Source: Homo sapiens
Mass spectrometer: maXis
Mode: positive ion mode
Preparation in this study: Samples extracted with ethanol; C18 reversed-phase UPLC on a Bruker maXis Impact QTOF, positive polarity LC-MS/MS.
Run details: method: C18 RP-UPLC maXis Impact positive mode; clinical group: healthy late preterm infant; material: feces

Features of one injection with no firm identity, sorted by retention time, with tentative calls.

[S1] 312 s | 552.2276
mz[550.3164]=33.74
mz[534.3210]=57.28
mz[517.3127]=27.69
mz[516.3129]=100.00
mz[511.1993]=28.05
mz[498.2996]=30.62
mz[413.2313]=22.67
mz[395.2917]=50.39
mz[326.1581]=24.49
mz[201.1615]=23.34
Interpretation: Unassigned.

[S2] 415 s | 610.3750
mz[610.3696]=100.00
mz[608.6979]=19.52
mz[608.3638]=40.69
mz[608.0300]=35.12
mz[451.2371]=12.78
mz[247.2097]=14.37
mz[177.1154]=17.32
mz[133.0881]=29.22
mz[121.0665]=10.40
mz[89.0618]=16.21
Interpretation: Low-mass fragments fit 89.0618 C4H9O2+. Possible markers: 89.0618 (polyethylene glycol unit).

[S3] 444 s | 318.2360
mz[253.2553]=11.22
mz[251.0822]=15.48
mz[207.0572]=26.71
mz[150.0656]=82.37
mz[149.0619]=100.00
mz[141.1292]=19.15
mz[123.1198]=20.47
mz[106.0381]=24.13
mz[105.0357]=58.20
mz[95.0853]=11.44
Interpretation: No confident match or formula.

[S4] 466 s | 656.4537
mz[377.2220]=24.26
mz[339.1150]=69.73
mz[338.1112]=100.00 C12H20NO10+
mz[337.1073]=66.31
mz[188.1058]=33.69 C12H14NO+
mz[177.1133]=45.02 C8H17O4+
mz[166.0906]=23.79
mz[144.0788]=27.47
mz[133.0874]=80.52 C6H13O3+
mz[89.0605]=84.23 C4H9O2+
Interpretation: Ion formula probably C32H66NO12+. The call may need more than this one scan.

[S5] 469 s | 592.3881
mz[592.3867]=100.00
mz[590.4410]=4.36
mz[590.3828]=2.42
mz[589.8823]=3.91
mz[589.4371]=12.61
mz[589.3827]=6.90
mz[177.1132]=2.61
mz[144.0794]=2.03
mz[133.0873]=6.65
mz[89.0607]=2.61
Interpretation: Low-mass fragments fit 89.0607 C4H9O2+. Possible markers: 89.0607 (polyethylene glycol unit).
